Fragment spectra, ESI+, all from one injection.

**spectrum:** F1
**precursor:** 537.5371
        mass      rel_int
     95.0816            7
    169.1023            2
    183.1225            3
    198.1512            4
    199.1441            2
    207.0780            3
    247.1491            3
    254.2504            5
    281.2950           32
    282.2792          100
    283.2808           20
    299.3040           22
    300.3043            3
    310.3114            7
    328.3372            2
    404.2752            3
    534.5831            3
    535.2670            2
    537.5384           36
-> The ion is C34H69N2O2+. This scan alone may not settle the call. RT 594 s.

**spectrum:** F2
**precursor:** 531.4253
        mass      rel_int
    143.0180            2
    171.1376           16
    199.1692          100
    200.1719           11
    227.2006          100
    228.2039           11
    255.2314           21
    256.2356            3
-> Best ion formula, uncertain: C30H59O7+. RT 483 s.
Assigned peaks: m/z 171.1376 C10H19O2+; m/z 199.1692 C12H23O2+; m/z 255.2314 C16H31O2+
Candidates for C30H58O7 [M+H]+, with the chance of each: CCCCCCCCCCCC(=O)OCCOCCOCCOCCOC(=O)CCCCCCCCC: 0.48; not listed: 0.52

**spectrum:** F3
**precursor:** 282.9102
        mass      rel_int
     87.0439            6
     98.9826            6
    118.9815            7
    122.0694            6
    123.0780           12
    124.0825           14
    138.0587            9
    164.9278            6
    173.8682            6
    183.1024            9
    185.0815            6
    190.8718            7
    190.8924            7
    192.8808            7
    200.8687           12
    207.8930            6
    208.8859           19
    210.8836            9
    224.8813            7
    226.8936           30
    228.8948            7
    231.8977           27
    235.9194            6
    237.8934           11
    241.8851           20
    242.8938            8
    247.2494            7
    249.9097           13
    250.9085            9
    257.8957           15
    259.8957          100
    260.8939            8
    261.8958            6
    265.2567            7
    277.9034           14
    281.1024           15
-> Likely inorganic or metal-containing ion. RT 606 s.

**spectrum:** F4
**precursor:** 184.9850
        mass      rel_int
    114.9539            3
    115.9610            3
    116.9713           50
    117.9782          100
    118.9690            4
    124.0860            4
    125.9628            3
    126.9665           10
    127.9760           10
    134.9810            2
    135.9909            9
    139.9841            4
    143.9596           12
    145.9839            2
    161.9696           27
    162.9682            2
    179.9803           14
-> Likely inorganic or metal-containing ion. RT 613 s.

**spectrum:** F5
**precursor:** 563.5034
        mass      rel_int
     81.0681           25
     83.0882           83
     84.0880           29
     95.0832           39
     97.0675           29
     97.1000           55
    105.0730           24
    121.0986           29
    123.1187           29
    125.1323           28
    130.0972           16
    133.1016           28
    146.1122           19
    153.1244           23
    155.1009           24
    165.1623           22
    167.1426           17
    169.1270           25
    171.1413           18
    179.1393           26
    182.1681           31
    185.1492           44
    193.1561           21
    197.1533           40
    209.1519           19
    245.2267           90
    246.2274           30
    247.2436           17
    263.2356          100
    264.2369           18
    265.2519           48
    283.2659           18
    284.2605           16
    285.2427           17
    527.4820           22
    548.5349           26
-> The ion is C36H67O4+. Some main peaks are unassigned, so the spectrum may be mixed. RT 578 s.

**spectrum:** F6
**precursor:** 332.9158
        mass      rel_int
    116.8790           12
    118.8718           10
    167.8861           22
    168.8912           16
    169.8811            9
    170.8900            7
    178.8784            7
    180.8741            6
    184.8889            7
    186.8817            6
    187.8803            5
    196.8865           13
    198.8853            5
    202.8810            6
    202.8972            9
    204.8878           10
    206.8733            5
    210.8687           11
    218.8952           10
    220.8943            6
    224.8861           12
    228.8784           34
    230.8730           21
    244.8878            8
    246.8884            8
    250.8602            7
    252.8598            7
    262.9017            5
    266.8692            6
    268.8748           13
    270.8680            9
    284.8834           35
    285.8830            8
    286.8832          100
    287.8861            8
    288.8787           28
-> Likely inorganic or metal-containing ion. RT 613 s.

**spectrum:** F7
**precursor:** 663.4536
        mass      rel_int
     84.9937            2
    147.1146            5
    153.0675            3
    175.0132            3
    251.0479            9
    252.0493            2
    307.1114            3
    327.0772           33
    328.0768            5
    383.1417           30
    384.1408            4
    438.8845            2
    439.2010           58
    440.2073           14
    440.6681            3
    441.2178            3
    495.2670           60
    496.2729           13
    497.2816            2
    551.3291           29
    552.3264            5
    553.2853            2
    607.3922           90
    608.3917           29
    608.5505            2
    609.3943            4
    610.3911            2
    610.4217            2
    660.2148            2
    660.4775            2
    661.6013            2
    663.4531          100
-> [M+H]+ of C42H63O4P, probably Tris(2,4-di-tert-butylphenyl)phosphate, CC(C)(C)c1ccc(OP(=O)(Oc2ccc(C(C)(C)C)cc2C(C)(C)C)Oc2ccc(C(C)(C)C)cc2C(C)(C)C)c(C(C)(C)C)c1. RT 576 s.

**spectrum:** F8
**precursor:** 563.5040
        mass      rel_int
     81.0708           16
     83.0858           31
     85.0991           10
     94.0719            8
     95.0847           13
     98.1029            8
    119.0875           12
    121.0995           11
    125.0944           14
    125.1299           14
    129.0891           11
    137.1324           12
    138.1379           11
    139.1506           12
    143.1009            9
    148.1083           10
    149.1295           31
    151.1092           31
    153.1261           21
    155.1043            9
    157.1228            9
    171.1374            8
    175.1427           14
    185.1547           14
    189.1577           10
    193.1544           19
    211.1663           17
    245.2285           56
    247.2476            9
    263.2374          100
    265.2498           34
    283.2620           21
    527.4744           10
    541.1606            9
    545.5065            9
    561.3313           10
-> The ion is C36H67O4+. RT 578 s.

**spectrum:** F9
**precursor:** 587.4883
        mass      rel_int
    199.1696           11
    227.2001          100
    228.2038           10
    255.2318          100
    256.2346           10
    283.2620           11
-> Best ion formula, uncertain: C34H67O7+. RT 542 s.
Assigned peaks: m/z 227.2001 C14H27O2+; m/z 255.2318 C16H31O2+; m/z 283.2620 C18H35O2+

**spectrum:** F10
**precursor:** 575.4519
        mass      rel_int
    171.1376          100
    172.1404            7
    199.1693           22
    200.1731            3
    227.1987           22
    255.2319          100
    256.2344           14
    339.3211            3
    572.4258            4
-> Best ion formula, uncertain: C32H63O8+. This scan alone may not settle the call. RT 480 s.

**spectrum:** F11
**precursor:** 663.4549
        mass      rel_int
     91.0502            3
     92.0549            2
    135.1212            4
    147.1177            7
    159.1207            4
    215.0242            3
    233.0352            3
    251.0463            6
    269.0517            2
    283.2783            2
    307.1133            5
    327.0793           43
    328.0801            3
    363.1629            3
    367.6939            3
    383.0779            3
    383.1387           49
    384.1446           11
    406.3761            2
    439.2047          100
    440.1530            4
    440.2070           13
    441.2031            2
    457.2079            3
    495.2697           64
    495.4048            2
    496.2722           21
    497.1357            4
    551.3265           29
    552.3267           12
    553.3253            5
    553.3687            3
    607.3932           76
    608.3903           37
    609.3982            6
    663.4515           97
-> [M+H]+ of C42H63O4P, probably Tris(2,4-di-tert-butylphenyl)phosphate, CC(C)(C)c1ccc(OP(=O)(Oc2ccc(C(C)(C)C)cc2C(C)(C)C)Oc2ccc(C(C)(C)C)cc2C(C)(C)C)c(C(C)(C)C)c1. RT 573 s.

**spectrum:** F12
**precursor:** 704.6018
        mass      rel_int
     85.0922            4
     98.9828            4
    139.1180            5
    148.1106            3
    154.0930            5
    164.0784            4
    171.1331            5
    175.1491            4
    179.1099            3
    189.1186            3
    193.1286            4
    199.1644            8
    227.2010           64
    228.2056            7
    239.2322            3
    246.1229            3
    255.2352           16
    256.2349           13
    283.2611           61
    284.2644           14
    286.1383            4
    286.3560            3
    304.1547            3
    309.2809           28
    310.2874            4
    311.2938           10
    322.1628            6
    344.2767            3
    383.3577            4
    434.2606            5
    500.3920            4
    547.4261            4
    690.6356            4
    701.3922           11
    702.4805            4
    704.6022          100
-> Best ion formula, uncertain: C40H82NO8+. RT 563 s.

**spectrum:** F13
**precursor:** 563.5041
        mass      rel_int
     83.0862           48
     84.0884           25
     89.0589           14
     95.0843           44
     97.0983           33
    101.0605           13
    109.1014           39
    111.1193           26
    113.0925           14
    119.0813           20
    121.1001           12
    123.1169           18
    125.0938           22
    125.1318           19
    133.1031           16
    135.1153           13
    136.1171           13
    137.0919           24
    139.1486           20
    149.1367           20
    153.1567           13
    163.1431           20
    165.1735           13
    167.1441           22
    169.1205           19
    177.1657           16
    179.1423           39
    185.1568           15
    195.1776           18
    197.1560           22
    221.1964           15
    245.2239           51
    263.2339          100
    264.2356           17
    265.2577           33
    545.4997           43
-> Best ion formula, uncertain: C36H67O4+. This scan alone may not settle the call. Some main peaks are unassigned, so the spectrum may be mixed. RT 577 s.

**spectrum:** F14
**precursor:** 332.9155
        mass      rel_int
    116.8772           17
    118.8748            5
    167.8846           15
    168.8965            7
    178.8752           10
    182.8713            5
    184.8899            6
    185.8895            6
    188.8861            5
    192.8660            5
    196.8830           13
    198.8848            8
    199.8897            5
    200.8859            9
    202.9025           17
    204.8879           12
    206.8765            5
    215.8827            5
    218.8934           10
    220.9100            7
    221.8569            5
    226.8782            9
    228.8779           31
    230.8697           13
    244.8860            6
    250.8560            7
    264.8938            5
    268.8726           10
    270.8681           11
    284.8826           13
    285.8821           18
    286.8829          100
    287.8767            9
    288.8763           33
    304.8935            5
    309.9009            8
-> Likely inorganic or metal-containing ion. RT 612 s.

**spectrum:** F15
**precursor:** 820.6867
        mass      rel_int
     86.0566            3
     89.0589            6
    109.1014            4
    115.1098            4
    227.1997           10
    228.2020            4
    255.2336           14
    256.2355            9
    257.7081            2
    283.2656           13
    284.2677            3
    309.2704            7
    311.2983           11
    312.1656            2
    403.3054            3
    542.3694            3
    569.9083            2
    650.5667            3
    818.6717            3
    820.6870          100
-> By mass alone: 109.1014 C8H13+, 89.0589 C4H9O2+. Commonly read as 89.0589 (polyethylene glycol unit), though other structures fit. RT 582 s.

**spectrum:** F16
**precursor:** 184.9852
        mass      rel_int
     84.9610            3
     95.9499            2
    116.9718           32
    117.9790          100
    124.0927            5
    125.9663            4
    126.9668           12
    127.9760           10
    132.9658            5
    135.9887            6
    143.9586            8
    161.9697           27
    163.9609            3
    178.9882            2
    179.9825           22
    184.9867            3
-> Likely inorganic or metal-containing ion. RT 612 s.

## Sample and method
Species: Homo sapiens
MS platform: maXis
Material: feces (swab extract)
Extract: 90% ethanol-water
Project: AMG Veg 500 09222016
